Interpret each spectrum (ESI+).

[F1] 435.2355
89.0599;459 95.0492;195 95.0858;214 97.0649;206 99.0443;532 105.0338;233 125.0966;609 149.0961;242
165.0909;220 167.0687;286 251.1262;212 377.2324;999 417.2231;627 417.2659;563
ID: Fragments with one fitting formula: 125.0966 C8H13O+, 99.0443 C5H7O2+, 97.0649 C6H9O+, 95.0858 C7H11+, 95.0492 C6H7O+, 89.0599 C4H9O2+. RT 221 s.

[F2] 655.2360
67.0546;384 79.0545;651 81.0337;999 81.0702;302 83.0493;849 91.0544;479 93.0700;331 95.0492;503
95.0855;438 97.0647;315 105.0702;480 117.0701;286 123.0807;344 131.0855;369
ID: C32H40NaO13+; most likely C32H40O13 as [M+Na]+. No structure assigned. This scan alone may not settle the call. RT 216 s.
Peaks: 67.0546 C5H7+ | 79.0545 C6H7+ | 81.0337 C5H5O+ | 81.0702 C6H9+ | 83.0493 C5H7O+ | 91.0544 C7H7+ | 93.0700 C7H9+ | 95.0492 C6H7O+ | 95.0855 C7H11+ | 97.0647 C6H9O+ | 105.0702 C8H9+ | 117.0701 C9H9+ | 123.0807 C8H11O+ | 131.0855 C10H11+

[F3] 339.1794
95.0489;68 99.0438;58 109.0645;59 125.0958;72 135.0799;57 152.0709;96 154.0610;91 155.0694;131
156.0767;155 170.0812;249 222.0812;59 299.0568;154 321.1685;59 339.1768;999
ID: Neutral losses: H2O to 321.1685. Fragments with one fitting formula: 156.0767 C6H10N3O2+, 154.0610 C6H8N3O2+, 152.0709 C8H10NO2+. RT 211 s.

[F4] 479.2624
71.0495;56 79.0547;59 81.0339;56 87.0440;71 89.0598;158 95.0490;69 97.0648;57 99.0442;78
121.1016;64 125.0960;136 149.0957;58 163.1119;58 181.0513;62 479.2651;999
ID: Fragments with one fitting formula: 163.1119 C11H15O+, 121.1016 C9H13+, 99.0442 C5H7O2+, 89.0598 C4H9O2+, 87.0440 C4H7O2+, 81.0339 C5H5O+, 79.0547 C6H7+, 71.0495 C4H7O+. Candidate ion formulas, none certain: C26H39O8+ (score 0.34, explains 95%). RT 223 s.

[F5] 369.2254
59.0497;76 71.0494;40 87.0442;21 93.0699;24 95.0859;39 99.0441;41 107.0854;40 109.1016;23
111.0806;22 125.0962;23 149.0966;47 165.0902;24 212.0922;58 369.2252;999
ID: Fragments with one fitting formula: 149.0966 C10H13O+, 125.0962 C8H13O+, 111.0806 C7H11O+, 109.1016 C8H13+, 107.0854 C8H11+, 99.0441 C5H7O2+, 95.0859 C7H11+, 93.0699 C7H9+, 87.0442 C4H7O2+, 71.0494 C4H7O+, 59.0497 C3H7O+. RT 226 s.

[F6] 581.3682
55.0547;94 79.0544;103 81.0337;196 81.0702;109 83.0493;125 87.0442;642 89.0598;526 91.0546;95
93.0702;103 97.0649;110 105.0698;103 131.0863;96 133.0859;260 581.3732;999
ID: Candidate ion formulas, none certain: C32H53O9+ (score 0.84, explains 96%). Under C32H53O9+: peaks explained: 131.0863 C10H11+, 105.0698 C8H9+, 97.0649 C6H9O+, 93.0702 C7H9+, 91.0546 C7H7+, 87.0442 C4H7O2+, 83.0493 C5H7O+, 81.0702 C6H9+, 81.0337 C5H5O+, 79.0544 C6H7+, 55.0547 C4H7+. RT 213 s.

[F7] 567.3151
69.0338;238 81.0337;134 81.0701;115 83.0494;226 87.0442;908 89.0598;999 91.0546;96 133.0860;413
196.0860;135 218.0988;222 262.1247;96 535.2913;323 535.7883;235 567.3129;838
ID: Neutral losses: CH4O to 535.2913. Fragments with one fitting formula: 133.0860 C6H13O3+, 91.0546 C7H7+, 89.0598 C4H9O2+, 87.0442 C4H7O2+, 83.0494 C5H7O+, 81.0701 C6H9+, 81.0337 C5H5O+, 69.0338 C4H5O+. RT 213 s.

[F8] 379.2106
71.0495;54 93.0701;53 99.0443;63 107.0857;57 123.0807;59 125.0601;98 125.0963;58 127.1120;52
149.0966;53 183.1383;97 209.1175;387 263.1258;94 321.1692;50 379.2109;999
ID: Candidate ion formulas, none certain: C21H31O6+ (score 0.89, explains 90%). Under C21H31O6+: peaks explained: 321.1692 C18H25O5+, 209.1175 C12H17O3+, 183.1383 C11H19O2+, 149.0966 C10H13O+, 127.1120 C8H15O+, 125.0963 C8H13O+, 125.0601 C7H9O2+, 123.0807 C8H11O+, 107.0857 C8H11+, 99.0443 C5H7O2+, 93.0701 C7H9+, 71.0495 C4H7O+. RT 218 s.

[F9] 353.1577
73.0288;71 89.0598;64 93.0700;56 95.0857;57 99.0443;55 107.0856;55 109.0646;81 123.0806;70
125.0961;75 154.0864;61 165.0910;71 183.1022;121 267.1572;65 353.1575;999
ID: Neutral losses: C3H2O3 to 267.1572. Fragments with one fitting formula: 154.0864 C8H12NO2+, 123.0806 C8H11O+, 107.0856 C8H11+, 99.0443 C5H7O2+, 95.0857 C7H11+, 93.0700 C7H9+, 89.0598 C4H9O2+, 73.0288 C3H5O2+. RT 228 s.

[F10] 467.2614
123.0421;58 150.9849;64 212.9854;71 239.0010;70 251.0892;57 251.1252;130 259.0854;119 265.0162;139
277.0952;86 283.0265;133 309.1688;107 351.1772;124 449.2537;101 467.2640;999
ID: C23H40NaO8+; most likely C23H40O8 as [M+Na]+. No structure assigned. This scan alone may not settle the call. RT 222 s.
Peaks: 123.0421 C5H8NaO2+ | 150.9849 CH4NaO7+ | 251.0892 C11H16NaO5+ | 251.1252 C12H20NaO4+ | 351.1772 C17H28NaO6+ | 449.2537 C23H38NaO7+ (H2O lost) | 467.2640 C23H40NaO8+ precursor

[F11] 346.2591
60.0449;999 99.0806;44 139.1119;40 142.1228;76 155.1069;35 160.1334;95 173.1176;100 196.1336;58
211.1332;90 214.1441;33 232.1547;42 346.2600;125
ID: Candidate ion formulas, none certain: C18H36NO5+ (score 0.82, explains 85%). Under C18H36NO5+: peaks explained: 232.1547 C11H22NO4+, 173.1176 C9H17O3+, 160.1334 C8H18NO2+, 142.1228 C8H16NO+, 139.1119 C9H15O+, 99.0806 C6H11O+, 60.0449 C2H6NO+. RT 226 s.

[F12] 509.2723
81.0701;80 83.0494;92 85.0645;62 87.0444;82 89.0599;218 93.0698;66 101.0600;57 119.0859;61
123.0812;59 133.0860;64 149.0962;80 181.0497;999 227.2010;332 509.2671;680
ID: Fragments with one fitting formula: 149.0962 C10H13O+, 133.0860 C6H13O3+, 123.0812 C8H11O+, 119.0859 C9H11+, 101.0600 C5H9O2+, 93.0698 C7H9+, 89.0599 C4H9O2+, 87.0444 C4H7O2+, 83.0494 C5H7O+, 81.0701 C6H9+. Candidate ion formulas, none certain: C25H42NaO9+ (score 0.24, explains 100%); C27H41O9+ (score 0.10, explains 96%). RT 216 s.

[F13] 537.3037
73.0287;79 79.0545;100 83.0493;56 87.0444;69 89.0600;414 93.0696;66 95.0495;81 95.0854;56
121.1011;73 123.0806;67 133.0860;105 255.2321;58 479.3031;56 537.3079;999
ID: Fragments with one fitting formula: 133.0860 C6H13O3+, 123.0806 C8H11O+, 121.1011 C9H13+, 95.0854 C7H11+, 95.0495 C6H7O+, 93.0696 C7H9+, 89.0600 C4H9O2+, 87.0444 C4H7O2+, 83.0493 C5H7O+, 79.0545 C6H7+, 73.0287 C3H5O2+. Candidate ion formulas, none certain: C29H45O9+ (score 0.21, explains 96%). RT 222 s.

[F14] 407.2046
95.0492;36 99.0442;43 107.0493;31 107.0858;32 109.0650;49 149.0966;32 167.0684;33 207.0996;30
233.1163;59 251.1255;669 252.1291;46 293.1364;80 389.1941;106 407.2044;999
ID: Ion formula probably C20H32NaO7+. RT 227 s.
Peaks: 95.0492 C6H7O+ | 99.0442 C5H7O2+ | 107.0493 C7H7O+ | 107.0858 C8H11+ | 109.0650 C7H9O+ | 149.0966 C10H13O+ | 167.0684 C7H12NaO3+ | 207.0996 C10H16NaO3+ | 251.1255 C12H20NaO4+ | 293.1364 C14H22NaO5+ | 389.1941 C20H30NaO6+ (H2O lost) | 407.2044 C20H32NaO7+ precursor

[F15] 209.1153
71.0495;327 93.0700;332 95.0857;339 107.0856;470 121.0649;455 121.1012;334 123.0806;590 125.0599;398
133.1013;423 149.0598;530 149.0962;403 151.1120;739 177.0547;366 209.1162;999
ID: Ion formula probably C10H18NaO3+. The call may need more than this one scan. RT 225 s.
Peaks: 71.0495 C4H7O+ | 93.0700 C7H9+ | 95.0857 C7H11+ | 107.0856 C8H11+ | 121.0649 C8H9O+ (C2H9NaO2 lost) | 121.1012 C9H13+ (CH5NaO3 lost) | 123.0806 C8H11O+ (C2H7NaO2 lost) | 125.0599 C7H9O2+ (C3H9NaO lost) | 133.1013 C10H13+ (H5NaO3 lost) | 149.0962 C10H13O+ (H5NaO2 lost) | 151.1120 C10H15O+ (H3NaO2 lost) | 209.1162 C10H18NaO3+ precursor

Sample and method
MS platform: Q Exactive
Study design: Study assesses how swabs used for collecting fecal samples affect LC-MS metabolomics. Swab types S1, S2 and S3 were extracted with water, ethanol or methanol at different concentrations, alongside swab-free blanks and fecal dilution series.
Method: C18 RP-UHPLC Q Exactive positive
Run type: blank
Dataset: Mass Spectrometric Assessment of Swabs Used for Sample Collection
Tags: Swab, metabolomics, GNPS, feces
MassIVE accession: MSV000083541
